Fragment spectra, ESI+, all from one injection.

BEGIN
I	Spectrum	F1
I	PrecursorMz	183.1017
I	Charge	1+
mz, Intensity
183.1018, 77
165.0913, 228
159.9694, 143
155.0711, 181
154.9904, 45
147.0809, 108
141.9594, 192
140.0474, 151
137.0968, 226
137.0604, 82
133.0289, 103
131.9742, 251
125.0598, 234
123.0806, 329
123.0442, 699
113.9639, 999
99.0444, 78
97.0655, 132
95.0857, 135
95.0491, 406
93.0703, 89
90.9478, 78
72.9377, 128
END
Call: C10H15O3+; most likely C10H14O3 as [M+H]+. No structure assigned. Confidence 0.82. RT 0.0 min.
Fragment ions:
- m/z 93.0703 C7H9+ (C3H6O3 lost)
- m/z 95.0491 C6H7O+ (C4H8O2 lost)
- m/z 95.0857 C7H11+ (C3H4O3 lost)
- m/z 97.0655 C6H9O+ (C4H6O2 lost)
- m/z 99.0444 C5H7O2+ (C5H8O lost)
- m/z 123.0442 C7H7O2+ (C3H8O lost)
- m/z 125.0598 C7H9O2+ (C3H6O lost)
- m/z 137.0604 C8H9O2+ (C2H6O lost)
- m/z 137.0968 C9H13O+ (CH2O2 lost)
- m/z 140.0474 C7H8O3+•
- m/z 147.0809 C10H11O+ (2 H2O lost)
- m/z 155.0711 C8H11O3+ (C2H4 lost)
- m/z 165.0913 C10H13O2+ (H2O lost)
- m/z 183.1018 C10H15O3+ precursor

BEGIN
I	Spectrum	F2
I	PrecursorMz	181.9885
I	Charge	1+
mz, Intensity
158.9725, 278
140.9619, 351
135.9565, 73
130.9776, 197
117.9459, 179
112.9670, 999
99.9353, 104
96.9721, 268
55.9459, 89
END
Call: Likely inorganic or metal-containing ion. Confidence 0.80. RT 0.2 min.

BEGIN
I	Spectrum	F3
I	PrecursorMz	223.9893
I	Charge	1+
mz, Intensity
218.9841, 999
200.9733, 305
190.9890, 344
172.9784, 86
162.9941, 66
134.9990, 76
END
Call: Likely metal adduct ion. Confidence 0.58. RT 0.2 min.

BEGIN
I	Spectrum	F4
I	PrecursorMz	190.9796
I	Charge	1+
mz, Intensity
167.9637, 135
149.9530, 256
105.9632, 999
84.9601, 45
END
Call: Likely inorganic or metal-containing ion. Confidence 0.80. RT 0.2 min.

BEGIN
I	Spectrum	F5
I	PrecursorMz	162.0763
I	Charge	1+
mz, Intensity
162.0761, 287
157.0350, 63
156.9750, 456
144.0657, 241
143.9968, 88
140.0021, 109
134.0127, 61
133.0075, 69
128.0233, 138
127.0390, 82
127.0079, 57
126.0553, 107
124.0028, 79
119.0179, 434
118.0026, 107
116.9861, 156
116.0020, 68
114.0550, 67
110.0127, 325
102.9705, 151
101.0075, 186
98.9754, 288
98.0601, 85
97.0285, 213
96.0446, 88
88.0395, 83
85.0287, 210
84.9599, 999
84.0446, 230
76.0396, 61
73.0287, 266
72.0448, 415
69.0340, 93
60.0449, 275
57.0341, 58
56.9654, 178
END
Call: Ion formula C6H12NO4+; adduct and structure open. Some main peaks are unassigned, so the spectrum may be mixed. RT 0.2 min.

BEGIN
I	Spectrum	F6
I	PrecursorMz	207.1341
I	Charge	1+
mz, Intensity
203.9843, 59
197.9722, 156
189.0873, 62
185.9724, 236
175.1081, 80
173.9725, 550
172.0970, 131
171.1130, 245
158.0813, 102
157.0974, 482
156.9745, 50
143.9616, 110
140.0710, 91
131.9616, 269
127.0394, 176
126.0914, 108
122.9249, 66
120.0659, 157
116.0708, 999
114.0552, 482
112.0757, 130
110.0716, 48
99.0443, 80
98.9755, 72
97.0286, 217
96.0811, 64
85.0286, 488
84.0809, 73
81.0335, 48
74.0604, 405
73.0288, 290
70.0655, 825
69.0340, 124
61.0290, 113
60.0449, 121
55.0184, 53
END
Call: C8H19N2O4+; most likely C8H18N2O4 as [M+H]+. No structure assigned. This scan alone may not settle the call. Confidence 0.79. RT 0.2 min.
Fragment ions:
- m/z 55.0184 C3H3O+
- m/z 60.0449 C2H6NO+
- m/z 61.0290 C2H5O2+
- m/z 69.0340 C4H5O+
- m/z 70.0655 C4H8N+
- m/z 73.0288 C3H5O2+
- m/z 74.0604 C3H8NO+
- m/z 81.0335 C5H5O+
- m/z 84.0809 C5H10N+
- m/z 85.0286 C4H5O2+
- m/z 96.0811 C6H10N+
- m/z 97.0286 C5H5O2+
- m/z 99.0443 C5H7O2+
- m/z 112.0757 C6H10NO+ (C2H9NO3 lost)
- m/z 114.0552 C5H8NO2+ (C3H11NO2 lost)
- m/z 116.0708 C5H10NO2+ (C3H9NO2 lost)
- m/z 120.0659 C4H10NO3+ (C4H9NO lost)
- m/z 126.0914 C7H12NO+ (CH7NO3 lost)
- m/z 140.0710 C7H10NO2+ (CH9NO2 lost)
- m/z 157.0974 C7H13N2O2+ (CH6O2 lost)
- m/z 158.0813 C7H12NO3+ (CH7NO lost)
- m/z 171.1130 C8H15N2O2+ (2 H2O lost)
- m/z 172.0970 C8H14NO3+ (H2O + NH3 lost)
- m/z 175.1081 C7H15N2O3+ (CH4O lost)
Candidates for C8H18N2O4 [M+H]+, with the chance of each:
- CC(NCCCC(N)C(=O)O)C(O)O (0.23)
- CC(NC(CCCN)C(=O)O)C(O)O (0.05)
- something else (0.72)

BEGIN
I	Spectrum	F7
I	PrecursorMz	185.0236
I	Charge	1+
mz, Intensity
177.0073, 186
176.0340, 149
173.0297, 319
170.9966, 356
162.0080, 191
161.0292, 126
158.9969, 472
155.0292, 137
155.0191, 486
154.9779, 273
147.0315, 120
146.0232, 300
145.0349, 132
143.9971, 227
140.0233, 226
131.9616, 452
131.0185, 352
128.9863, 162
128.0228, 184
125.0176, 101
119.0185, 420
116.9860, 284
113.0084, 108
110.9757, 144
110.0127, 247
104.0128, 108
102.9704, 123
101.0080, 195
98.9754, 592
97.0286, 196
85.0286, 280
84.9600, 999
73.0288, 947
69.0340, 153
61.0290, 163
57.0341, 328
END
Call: Reads as calcium adduct ion (CaC5H9N2O3+). This scan alone may not settle the call. Confidence 0.91. RT 0.2 min.

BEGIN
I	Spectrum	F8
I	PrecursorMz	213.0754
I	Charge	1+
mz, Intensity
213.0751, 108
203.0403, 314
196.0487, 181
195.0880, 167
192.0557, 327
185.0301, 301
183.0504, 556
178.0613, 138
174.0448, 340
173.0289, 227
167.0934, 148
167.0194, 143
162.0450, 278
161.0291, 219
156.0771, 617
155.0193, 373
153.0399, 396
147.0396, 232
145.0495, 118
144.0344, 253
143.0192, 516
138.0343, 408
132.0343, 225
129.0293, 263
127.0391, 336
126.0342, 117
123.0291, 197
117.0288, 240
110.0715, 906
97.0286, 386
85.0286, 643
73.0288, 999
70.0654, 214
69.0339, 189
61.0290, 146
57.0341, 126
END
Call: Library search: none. No confident formula. Neutral losses: NH3 to 196.0487. Low-mass fragments fit 156.0771 C6H10N3O2+, 145.0495 C6H9O4+, 127.0391 C6H7O3+, 110.0715 C5H8N3+, 97.0286 C5H5O2+, 85.0286 C4H5O2+, 73.0288 C3H5O2+, 70.0654 C4H8N+, 69.0339 C4H5O+. RT 0.2 min.

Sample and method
Organism or sample type: Homo sapiens
Instrument: Q Exactive
Study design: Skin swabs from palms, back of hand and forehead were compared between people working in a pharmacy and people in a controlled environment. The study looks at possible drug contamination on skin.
This injection: material: skin swab
Project: Pharm vs Control Skin study
Repository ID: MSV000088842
